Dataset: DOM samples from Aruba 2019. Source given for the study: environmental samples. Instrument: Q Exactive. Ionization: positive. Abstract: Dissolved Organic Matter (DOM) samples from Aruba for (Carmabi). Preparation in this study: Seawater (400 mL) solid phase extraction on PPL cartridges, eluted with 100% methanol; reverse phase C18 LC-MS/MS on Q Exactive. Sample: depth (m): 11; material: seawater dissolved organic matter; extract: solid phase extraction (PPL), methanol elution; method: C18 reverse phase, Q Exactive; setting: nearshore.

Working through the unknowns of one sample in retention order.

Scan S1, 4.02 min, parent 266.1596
91.0547:11[C7H7+] 99.0445:68[C5H7O2+] 119.0858:100[C9H11+] 130.0500:17[C5H8NO3+] 134.0713:13 146.0812:6[C6H12NO3+] 148.0604:6[C5H10NO4+] 220.0967:9 248.0912:12 248.1283:10
What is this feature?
Ion formula probably C11H24NO6+.
Candidates for C11H20O6 [M+NH4]+, with the chance of each: 2-[2-[2-(2-hydroxyethoxy)ethoxy]ethoxy]ethyl prop-2-enoate, C=CC(=O)OCCOCCOCCOCCO (0.14); none of these (0.86)

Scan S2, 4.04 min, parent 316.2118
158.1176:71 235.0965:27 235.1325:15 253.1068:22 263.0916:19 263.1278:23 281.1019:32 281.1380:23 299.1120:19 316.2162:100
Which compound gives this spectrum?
Fragments with one fitting formula: 158.1176 C8H16NO2+.

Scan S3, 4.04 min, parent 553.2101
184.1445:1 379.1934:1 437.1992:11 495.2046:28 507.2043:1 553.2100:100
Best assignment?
Formula candidates: C21H38NaO15+ (score 0.57, explains 93%); C27H37O10S+ (score 0.09, explains 93%). If right, neutral C21H38O15, [M+Na]+. If C21H38NaO15+: fragment formulas: 495.2046 C19H36NaO13+, 437.1992 C17H34NaO11+, 379.1934 C15H32NaO9+.

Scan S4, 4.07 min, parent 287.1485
81.0705:13[C6H9+] 111.0443:12[C6H7O2+] 113.0600:23[C6H9O2+] 125.0599:43[C7H9O2+] 153.0546:48[C8H9O3+] 169.0860:46[C9H13O3+] 211.0964:17[C11H15O4+ (C3H8O2 lost)] 215.0890:100 269.1391:23[C14H21O5+ (H2O lost)] 287.1447:36
What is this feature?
The ion is C14H23O6+.

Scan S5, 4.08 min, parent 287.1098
81.0704:7[C6H9+] 107.0495:7[C7H7O+] 113.0600:11[C6H9O2+] 125.0599:21[C7H9O2+] 153.0546:23[C8H9O3+] 169.0859:24[C9H13O3+] 211.0965:8[C11H15O4+ (H5NaO3 lost)] 215.0890:27[C8H16NaO5+ (C3H4O2 lost)] 269.1386:13 287.1103:100[precursor]
What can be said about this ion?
Ion formula probably C11H20NaO7+.

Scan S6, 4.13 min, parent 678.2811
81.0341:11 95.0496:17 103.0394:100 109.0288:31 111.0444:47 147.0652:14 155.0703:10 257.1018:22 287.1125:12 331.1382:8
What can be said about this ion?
Fragments with one fitting formula: 155.0703 C8H11O3+, 147.0652 C6H11O4+, 111.0444 C6H7O2+, 109.0288 C6H5O2+, 103.0394 C4H7O3+, 95.0496 C6H7O+.

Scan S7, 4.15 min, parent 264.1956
91.0547:26[C7H7+] 107.0495:11[C7H7O+] 119.0858:6[C9H11+] 133.0649:9[C9H9O+] 172.1332:9[C9H18NO2+ (C7H8 lost)] 201.1276:6[C14H17O+ (C2H9NO lost)] 218.1168:6 246.1118:9 246.1852:40[C16H24NO+ (H2O lost)] 264.1958:100[precursor]
What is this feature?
[M+H]+ of C16H25NO2; best candidate, uncertain: Desvenlafaxine, CN(C)CC(c1ccc(O)cc1)C1(O)CCCCC1.
Candidates for C16H25NO2 [M+H]+, with the chance of each: Desvenlafaxine, CN(C)CC(c1ccc(O)cc1)C1(O)CCCCC1 (0.68); none of these (0.32)

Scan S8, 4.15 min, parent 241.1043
107.0859:18[C8H11+] 121.1014:14[C9H13+] 135.0805:20[C9H11O+] 149.0961:18[C10H13O+ (H5NaO4 lost)] 163.1117:15 177.0911:25 195.1017:21 205.1221:17 223.0980:18 241.1047:100[precursor]
Best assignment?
C10H18NaO5+; most likely C10H18O5 as [M+Na]+. No structure assigned. This ion alone may not settle the call.

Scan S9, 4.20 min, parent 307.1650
215.1047:8 229.1327:8 247.1062:9 257.1281:11[C15H17N2O2+ (CH6O2 lost)] 261.1176:8 265.1182:9[C13H17N2O4+ (C3H6 lost)] 275.1388:100[C15H19N2O3+ (CH4O lost)] 289.1153:21 289.1523:25 307.1643:70[precursor]
Which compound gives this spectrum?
Ion formula probably C16H23N2O4+. The call may need more than this one scan.
Candidates for C16H22N2O4 [M+H]+, with the chance of each: COC(=O)C(CCC(=O)NCCc1ccccc1)NC(C)=O (in silico) (0.13); none of these (0.87)

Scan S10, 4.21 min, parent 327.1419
175.1118:7[C12H15O+] 203.1064:8[C13H15O2+] 217.1225:8 245.1167:11 263.1275:10 291.1224:11 292.1212:7 309.1339:9 310.1308:9 327.1405:100[precursor]
What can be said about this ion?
C14H24NaO7+; most likely C14H24O7 as [M+Na]+. No structure assigned. This ion alone may not settle the call.

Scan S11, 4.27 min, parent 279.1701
86.0970:32[C5H12N+] 120.0810:100[C8H10N+] 145.1013:5[C11H13+] 159.0917:19[C10H11N2+] 173.0962:6[C12H13O+] 215.1040:6 229.1336:14[C14H17N2O+ (CH6O2 lost)] 233.1180:6[C14H17O3+ (CH6N2 lost)] 261.1176:7 279.1707:29[precursor]
Best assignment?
Tentatively H-Leu-Phe-OH, CC(C)CC(N)C(=O)NC(Cc1ccccc1)C(=O)O or a related isomer (C15H22N2O3, [M+H]+).

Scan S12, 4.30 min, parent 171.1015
83.0861:87[C6H11+ (C3H4O3 lost)] 93.0703:35[C7H9+ (C2H6O3 lost)] 100.1125:51 107.0859:58[C8H11+ (CH2O2 + H2O lost)] 111.0444:13[C6H7O2+ (C3H8O lost)] 111.0808:100[C7H11O+ (C2H4O2 lost)] 125.0962:98[C8H13O+ (CH2O2 lost)] 142.1464:9 143.1066:19[C8H15O2+ (CO lost)] 153.0910:27[C9H13O2+ (H2O lost)]
Identity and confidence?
C9H15O3+; most likely C9H14O3 as [M+H]+. No structure assigned. Class: Lactones.

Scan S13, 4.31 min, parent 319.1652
85.0290:70[C4H5O2+] 130.0652:72[C9H8N+] 175.1233:6[C11H15N2+] 176.0706:26[C10H10NO2+] 259.1086:11[C14H15N2O3+ (C3H8O lost)] 260.0917:15[C14H14NO4+ (C3H9N lost)] 273.1208:6 301.1163:11 301.1510:7 319.1655:100[precursor]
Best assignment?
Tentatively C[N+](C)(C)CC(CC(=O)[O-])OC(=O)Cc1c[nH]c2ccccc12 or a related isomer (C17H22N2O4, [M+H]+).
Candidates for C17H22N2O4 [M+H]+, with the chance of each: C[N+](C)(C)CC(CC(=O)[O-])OC(=O)Cc1c[nH]c2ccccc12 (0.42); none of these (0.58)

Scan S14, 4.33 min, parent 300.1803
112.0760:24[C6H10NO+] 192.1382:37[C12H18NO+] 208.1331:12[C12H18NO2+ (C3H8O3 lost)] 220.1332:43[C13H18NO2+ (C2H8O3 lost)] 236.1279:22[C13H18NO3+ (C2H8O2 lost)] 246.1124:50 254.1385:41[C13H20NO4+ (C2H6O lost)] 264.1230:14 268.1541:45[C14H22NO4+ (CH4O lost)] 282.1335:100
Best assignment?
Ion formula probably C15H26NO5+.

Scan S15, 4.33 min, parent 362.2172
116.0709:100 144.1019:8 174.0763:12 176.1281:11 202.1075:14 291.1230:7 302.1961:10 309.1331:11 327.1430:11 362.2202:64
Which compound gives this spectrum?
Formula candidates: C17H32NO7+ (score 0.64, explains 70%). If C17H32NO7+: assigned ions: 302.1961 C15H28NO5+, 202.1075 C9H16NO4+, 176.1281 C8H18NO3+, 174.0763 C7H12NO4+.
